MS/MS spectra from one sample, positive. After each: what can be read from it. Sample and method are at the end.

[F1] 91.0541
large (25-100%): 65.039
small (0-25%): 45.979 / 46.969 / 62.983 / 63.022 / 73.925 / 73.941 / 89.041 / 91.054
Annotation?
Low-mass fragments fit 65.039 C5H5+. Ranked ion formulas (unconfirmed): C7H7+ (28% of fragment height). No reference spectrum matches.

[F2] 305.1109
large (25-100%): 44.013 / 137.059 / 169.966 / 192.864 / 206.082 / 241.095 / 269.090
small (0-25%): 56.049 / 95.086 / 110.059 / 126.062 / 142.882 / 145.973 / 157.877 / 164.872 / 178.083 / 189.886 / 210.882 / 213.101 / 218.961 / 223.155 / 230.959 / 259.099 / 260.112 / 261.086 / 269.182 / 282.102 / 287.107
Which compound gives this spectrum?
Neutral losses: 2 H2O to 269.090, CH2O2 + H2O to 241.095. Low-mass fragments fit 95.086 C7H11+, 56.049 C3H6N+. Formula: undetermined. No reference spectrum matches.

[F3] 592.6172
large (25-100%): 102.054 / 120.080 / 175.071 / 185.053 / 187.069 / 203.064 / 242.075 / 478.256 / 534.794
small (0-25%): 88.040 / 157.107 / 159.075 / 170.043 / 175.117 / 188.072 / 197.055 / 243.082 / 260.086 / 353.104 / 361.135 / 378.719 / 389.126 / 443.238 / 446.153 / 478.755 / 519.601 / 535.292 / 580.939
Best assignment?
Low-mass fragments fit 120.080 C8H10N+, 88.040 C3H6NO2+. Possible markers: 120.080 (phenylalanine immonium). Formula: undetermined. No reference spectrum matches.

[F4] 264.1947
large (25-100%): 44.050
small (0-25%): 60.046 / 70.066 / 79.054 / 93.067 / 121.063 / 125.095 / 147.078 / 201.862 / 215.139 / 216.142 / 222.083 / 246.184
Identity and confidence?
Best ion formula, uncertain: C16H26NO2+.
Peak assignments: m/z 44.050 C2H6N+; m/z 79.054 C6H7+
Chance of each structure for C16H25NO2 [M+H]+: 0.21 N-Desmethylvenlafaxine, CNCC(c1ccc(OC)cc1)C1(O)CCCCC1; 0.04 Emixustat, NCCC(O)c1cccc(OCC2CCCCC2)c1; 0.75 none of these

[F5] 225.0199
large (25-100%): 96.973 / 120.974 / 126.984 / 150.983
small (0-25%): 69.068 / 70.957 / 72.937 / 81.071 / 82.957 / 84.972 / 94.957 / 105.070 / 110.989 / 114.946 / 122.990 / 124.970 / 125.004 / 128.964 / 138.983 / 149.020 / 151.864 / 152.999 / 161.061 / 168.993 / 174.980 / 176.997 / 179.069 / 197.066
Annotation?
Formula: undetermined. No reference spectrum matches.

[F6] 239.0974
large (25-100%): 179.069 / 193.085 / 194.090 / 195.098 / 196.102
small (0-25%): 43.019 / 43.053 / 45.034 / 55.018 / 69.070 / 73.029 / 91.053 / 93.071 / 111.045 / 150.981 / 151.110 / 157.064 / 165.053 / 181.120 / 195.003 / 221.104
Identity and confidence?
Formula: undetermined. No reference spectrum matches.

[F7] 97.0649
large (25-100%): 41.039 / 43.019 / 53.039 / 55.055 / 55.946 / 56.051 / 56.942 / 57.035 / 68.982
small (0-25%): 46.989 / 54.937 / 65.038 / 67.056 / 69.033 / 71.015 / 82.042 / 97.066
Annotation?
Best ion formula, uncertain: C6H9O+. This spectrum alone may not be enough to confirm it.

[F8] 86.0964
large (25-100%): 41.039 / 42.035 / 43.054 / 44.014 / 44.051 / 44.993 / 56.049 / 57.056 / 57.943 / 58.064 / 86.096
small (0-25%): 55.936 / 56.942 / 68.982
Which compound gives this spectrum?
Best ion formula, uncertain: C5H12N+. This spectrum alone may not be enough to confirm it.
Peak assignments: m/z 41.039 C3H5+ loss of C2H7N; m/z 42.035 C2H4N+ loss of C3H8; m/z 43.054 C3H7+ loss of C2H5N; m/z 56.049 C3H6N+ loss of C2H6; m/z 58.064 C3H8N+ loss of C2H4; m/z 86.096 precursor

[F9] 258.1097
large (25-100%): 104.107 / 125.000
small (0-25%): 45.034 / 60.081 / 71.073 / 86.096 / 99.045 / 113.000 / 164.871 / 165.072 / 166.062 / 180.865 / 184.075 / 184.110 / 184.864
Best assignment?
Low-mass fragments fit 104.107 C5H14NO+, 86.096 C5H12N+, 60.081 C3H10N+. Possible markers: 104.107 (choline). Ranked ion formulas (unconfirmed): C8H21NO6P+ (51% of fragment height). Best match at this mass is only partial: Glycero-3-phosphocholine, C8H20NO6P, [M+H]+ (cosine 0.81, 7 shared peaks).

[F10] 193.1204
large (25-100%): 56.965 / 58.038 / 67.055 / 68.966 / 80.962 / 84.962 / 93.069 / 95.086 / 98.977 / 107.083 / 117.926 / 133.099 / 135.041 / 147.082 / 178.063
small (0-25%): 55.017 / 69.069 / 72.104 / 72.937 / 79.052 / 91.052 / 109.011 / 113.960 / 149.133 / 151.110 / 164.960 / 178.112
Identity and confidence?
Neutral losses: C2H2O to 151.110, C2H4O2 to 133.099. Low-mass fragments fit 93.069 C7H9+, 69.069 C5H9+. Formula: undetermined. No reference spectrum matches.

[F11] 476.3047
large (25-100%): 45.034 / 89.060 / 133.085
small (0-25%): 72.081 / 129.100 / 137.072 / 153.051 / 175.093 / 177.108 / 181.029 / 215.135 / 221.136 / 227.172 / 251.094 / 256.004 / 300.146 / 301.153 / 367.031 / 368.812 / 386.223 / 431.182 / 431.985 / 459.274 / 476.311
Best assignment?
[M+NH4]+ of C20H42O11, probably decaethylene glycol, OCCOCCOCCOCCOCCOCCOCCOCCOCCOCCO.
Peak assignments: m/z 45.034 C2H5O+; m/z 89.060 C4H9O2+ from *CCOCCO; m/z 133.085 C6H13O3+ from *CCOCCOCCO; m/z 476.311 precursor
Chance of each structure for C20H42O11 [M+NH4]+: 0.83 decaethylene glycol, OCCOCCOCCOCCOCCOCCOCCOCCOCCOCCO; 0.17 none of these

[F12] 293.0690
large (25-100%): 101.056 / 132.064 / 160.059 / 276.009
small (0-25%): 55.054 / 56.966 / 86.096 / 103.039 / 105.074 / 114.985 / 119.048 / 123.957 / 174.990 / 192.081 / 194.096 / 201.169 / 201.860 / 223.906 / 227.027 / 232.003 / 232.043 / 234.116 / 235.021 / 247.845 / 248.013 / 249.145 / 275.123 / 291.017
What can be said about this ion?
Low-mass fragments fit 103.039 C4H7O3+, 86.096 C5H12N+, 55.054 C4H7+. Possible markers: 86.096 (leucine or isoleucine immonium). Formula: undetermined. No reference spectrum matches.

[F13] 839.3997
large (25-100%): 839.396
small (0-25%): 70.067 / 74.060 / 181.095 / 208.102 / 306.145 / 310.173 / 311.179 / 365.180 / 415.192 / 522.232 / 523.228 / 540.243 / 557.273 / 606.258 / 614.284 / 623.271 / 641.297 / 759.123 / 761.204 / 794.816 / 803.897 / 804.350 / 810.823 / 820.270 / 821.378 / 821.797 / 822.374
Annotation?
Neutral losses: NH3 to 822.374. Low-mass fragments fit 74.060 C3H8NO+. Formula: undetermined. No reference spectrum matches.

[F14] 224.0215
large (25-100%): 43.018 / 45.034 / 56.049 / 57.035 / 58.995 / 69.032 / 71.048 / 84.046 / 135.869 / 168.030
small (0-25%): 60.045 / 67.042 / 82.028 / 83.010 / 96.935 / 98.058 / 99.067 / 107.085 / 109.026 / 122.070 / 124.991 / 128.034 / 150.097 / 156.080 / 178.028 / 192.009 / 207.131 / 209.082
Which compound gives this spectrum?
Low-mass fragments fit 128.034 C5H6NO3+, 56.049 C3H6N+, 45.034 C2H5O+, 43.018 C2H3O+. Formula: undetermined. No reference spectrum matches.

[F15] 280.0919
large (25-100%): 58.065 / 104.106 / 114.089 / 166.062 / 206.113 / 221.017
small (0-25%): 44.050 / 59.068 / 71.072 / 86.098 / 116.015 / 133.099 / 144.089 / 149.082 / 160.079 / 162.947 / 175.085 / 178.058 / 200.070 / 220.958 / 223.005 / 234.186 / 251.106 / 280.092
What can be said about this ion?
The ion is C8H20NNaO6P+. Class: Glycerophospholipids.
Peak assignments: m/z 44.050 C2H6N+; m/z 58.065 C3H8N+; m/z 104.106 C5H14NO+; m/z 166.062 C5H13NO3P+; m/z 280.092 precursor

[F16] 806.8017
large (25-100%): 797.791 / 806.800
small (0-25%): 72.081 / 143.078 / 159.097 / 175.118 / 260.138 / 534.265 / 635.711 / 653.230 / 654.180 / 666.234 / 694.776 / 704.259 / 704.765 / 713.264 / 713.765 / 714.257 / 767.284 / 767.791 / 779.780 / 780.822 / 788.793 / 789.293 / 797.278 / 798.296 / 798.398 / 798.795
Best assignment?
Neutral losses: H2O to 788.793. Low-mass fragments fit 72.081 C4H10N+. Formula: undetermined. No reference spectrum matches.

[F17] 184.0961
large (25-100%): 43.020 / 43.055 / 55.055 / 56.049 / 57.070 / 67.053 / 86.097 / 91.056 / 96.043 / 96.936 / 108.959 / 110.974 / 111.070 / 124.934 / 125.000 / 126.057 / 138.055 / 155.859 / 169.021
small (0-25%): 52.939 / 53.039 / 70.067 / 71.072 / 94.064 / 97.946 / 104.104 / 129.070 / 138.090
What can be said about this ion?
Best ion formula, uncertain: C9H14NO3+. Much of the strong signal is not assigned to this ion.

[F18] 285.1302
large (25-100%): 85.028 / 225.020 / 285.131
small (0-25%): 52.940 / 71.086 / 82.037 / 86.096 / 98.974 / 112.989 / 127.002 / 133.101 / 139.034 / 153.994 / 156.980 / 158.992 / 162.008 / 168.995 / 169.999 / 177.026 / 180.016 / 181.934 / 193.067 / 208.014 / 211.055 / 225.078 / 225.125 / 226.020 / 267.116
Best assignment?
Low-mass fragments fit 133.101 C10H13+, 86.096 C5H12N+, 85.028 C4H5O2+, 71.086 C5H11+. Formula: undetermined. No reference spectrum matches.

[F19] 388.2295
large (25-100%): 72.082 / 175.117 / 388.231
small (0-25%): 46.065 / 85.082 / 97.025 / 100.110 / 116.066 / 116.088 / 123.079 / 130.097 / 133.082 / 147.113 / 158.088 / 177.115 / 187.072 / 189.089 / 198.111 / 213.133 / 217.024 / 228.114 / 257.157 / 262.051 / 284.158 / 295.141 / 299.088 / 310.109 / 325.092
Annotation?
Low-mass fragments fit 130.097 C5H12N3O+, 46.065 C2H8N+. Formula: undetermined. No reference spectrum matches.

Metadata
Organism or sample type: Homo sapiens
MS platform: 6545 Q-TOF LC/MS
Study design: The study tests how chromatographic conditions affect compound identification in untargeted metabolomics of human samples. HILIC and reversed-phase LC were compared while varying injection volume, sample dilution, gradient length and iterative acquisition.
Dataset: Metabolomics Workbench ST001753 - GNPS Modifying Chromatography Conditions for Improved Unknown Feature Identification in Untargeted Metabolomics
